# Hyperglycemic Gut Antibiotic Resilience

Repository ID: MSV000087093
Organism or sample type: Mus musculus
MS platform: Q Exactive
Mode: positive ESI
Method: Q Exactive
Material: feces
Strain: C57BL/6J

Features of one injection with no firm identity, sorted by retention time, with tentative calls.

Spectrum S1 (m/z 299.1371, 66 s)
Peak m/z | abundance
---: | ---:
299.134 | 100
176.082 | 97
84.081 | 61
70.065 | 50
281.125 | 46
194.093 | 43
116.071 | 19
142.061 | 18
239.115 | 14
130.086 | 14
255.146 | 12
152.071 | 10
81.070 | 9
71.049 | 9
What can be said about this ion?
Best ion formula, uncertain: C12H19N4O5+.
Assigned peaks: 70.065 C4H8N+; 71.049 C4H7O+; 81.070 C6H9+; 84.081 C5H10N+; 116.071 C5H10NO2+; 130.086 C6H12NO2+; 142.061 C5H8N3O2+; 152.071 C8H10NO2+; 176.082 C9H10N3O+; 194.093 C9H12N3O2+; 255.146 C11H19N4O3+ (loss of CO2); 281.125 C12H17N4O4+ (loss of H2O); 299.134 C12H19N4O5+ precursor

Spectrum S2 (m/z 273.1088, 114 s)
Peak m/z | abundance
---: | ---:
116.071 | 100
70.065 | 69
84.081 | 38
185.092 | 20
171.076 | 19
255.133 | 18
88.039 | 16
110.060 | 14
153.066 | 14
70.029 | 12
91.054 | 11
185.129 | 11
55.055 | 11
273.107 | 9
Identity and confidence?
Best ion formula, uncertain: C11H17N2O6+.
Assigned peaks: 55.055 C4H7+; 70.029 C3H4NO+; 70.065 C4H8N+; 84.081 C5H10N+; 88.039 C3H6NO2+; 91.054 C7H7+; 110.060 C6H8NO+; 116.071 C5H10NO2+; 153.066 C7H9N2O2+; 171.076 C7H11N2O3+; 185.092 C8H13N2O3+ (loss of C3H4O3); 185.129 C9H17N2O2+ (loss of C2O4); 273.107 C11H17N2O6+ precursor

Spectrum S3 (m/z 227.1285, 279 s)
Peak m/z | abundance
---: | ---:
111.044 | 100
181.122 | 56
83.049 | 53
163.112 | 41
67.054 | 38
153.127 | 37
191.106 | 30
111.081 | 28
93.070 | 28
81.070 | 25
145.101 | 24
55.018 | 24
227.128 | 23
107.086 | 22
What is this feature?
Ion C12H19O4+, likely [M+H]+ of C12H18O4; structure open.
Assigned peaks: 55.018 C3H3O+; 67.054 C5H7+; 81.070 C6H9+; 83.049 C5H7O+; 93.070 C7H9+; 107.086 C8H11+; 111.044 C6H7O2+; 111.081 C7H11O+; 145.101 C11H13+ (loss of CH6O4); 153.127 C10H17O+ (loss of C2H2O3); 163.112 C11H15O+ (loss of CH2O2 + H2O); 181.122 C11H17O2+ (loss of CH2O2); 191.106 C12H15O2+ (loss of 2 H2O); 227.128 C12H19O4+ precursor

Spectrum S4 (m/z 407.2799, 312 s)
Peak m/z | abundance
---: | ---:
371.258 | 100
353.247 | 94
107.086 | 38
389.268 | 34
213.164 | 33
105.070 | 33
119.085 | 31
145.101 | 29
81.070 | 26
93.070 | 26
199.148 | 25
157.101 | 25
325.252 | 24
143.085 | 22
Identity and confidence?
Ion C24H39O5+, likely [M+H]+ of C24H38O5; structure open. Class: Steroids and steroid derivatives.
Assigned peaks: 81.070 C6H9+; 93.070 C7H9+; 105.070 C8H9+; 107.086 C8H11+; 119.085 C9H11+; 143.085 C11H11+; 145.101 C11H13+; 157.101 C12H13+; 199.148 C15H19+; 213.164 C16H21+; 325.252 C23H33O+ (loss of CH6O4); 353.247 C24H33O2+ (loss of 3 H2O); 371.258 C24H35O3+ (loss of 2 H2O); 389.268 C24H37O4+ (loss of H2O)
Chance of each structure for C24H38O5 [M+H]+: 5% CC(CCC(=O)O)C1CCC2C3C(=O)C(O)C4CC(O)CCC4(C)C3CCC12C; 4% 3alpha,12beta-Dihydroxy-11-oxo-5beta-cholan-24-oic Acid, CC(CCC(=O)O)C1CCC2C3CCC4CC(O)CCC4(C)C3C(=O)C(O)C12C; 3% CC(CCC(=O)O)C1CCC2C3C(=O)CC4CC(O)CCC4(C)C3C(O)CC12C; 3% CC12CCC(O)CC1C(=O)CC1C2CCC2(C)C(C(CO)CCC(=O)O)CCC12 (in silico); 85% other

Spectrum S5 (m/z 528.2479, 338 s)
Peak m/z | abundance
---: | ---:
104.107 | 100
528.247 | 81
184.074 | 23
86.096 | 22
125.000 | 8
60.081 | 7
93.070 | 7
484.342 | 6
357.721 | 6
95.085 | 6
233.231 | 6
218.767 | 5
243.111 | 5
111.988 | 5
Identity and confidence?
Ion C26H39KN3O6+, likely [M+K]+ of C26H39N3O6; structure open. Another ion of the same compound would help confirm this.
Assigned peaks: 60.081 C3H10N+; 86.096 C5H12N+; 93.070 C7H9+; 95.085 C7H11+; 104.107 C5H14NO+; 125.000 C4H6KO2+; 184.074 C7H15KNO2+; 243.111 C9H20KN2O3+; 528.247 C26H39KN3O6+ precursor

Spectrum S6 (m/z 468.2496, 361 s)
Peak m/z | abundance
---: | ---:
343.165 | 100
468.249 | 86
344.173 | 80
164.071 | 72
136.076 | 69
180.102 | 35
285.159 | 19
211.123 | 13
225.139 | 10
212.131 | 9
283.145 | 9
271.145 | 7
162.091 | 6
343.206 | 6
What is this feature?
Candidate ion formulas, none certain: C26H34N3O5+ (93% of fragment height). Top candidate: [M+H]+ of C26H33N3O5. Under C26H34N3O5+: fragments: 343.206 C25H27O+, 343.165 C19H23N2O4+, 285.159 C17H21N2O2+, 283.145 C17H19N2O2+, 271.145 C16H19N2O2+, 225.139 C15H17N2+, 211.123 C14H15N2+, 180.102 C10H14NO2+, 164.071 C9H10NO2+, 162.091 C10H12NO+, 136.076 C8H10NO+.

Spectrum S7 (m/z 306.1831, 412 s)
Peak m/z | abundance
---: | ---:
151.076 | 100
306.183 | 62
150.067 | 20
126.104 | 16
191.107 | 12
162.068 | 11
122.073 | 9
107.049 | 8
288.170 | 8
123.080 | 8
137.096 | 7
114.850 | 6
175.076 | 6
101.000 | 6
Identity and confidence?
Low-mass fragments fit 137.096 C9H13O+, 107.049 C7H7O+. Candidate ion formulas, none certain: C16H24N3O3+ (86% of fragment height).

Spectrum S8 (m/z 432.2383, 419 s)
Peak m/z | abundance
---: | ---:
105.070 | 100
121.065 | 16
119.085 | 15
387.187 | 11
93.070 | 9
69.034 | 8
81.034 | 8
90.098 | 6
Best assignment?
Best ion formula, uncertain: C24H34NO6+.
Assigned peaks: 69.034 C4H5O+; 81.034 C5H5O+; 93.070 C7H9+; 105.070 C8H9+; 119.085 C9H11+; 121.065 C8H9O+

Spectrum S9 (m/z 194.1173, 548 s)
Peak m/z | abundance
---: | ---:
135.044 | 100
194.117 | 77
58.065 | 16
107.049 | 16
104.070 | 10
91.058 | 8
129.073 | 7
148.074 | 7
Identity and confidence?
Tentatively (4-carboxyphenyl)methyl-trimethylazanium, C[N+](C)(C)Cc1ccc(C(=O)O)cc1 (C11H16NO2, [M]+).
Assigned peaks: 58.065 C3H8N+; 104.070 C4H10NO2+ (loss of C7H6); 107.049 C7H7O+ (loss of C4H9NO); 135.044 C8H7O2+ (loss of C3H9N); 194.117 C11H16NO2+ precursor
Chance of each structure for C11H16NO2 [M]+: 56% (4-carboxyphenyl)methyl-trimethylazanium, C[N+](C)(C)Cc1ccc(C(=O)O)cc1; 6% (3-carboxyphenyl)methyl-trimethylazanium, C[N+](C)(C)Cc1cccc(C(=O)O)c1; 38% other
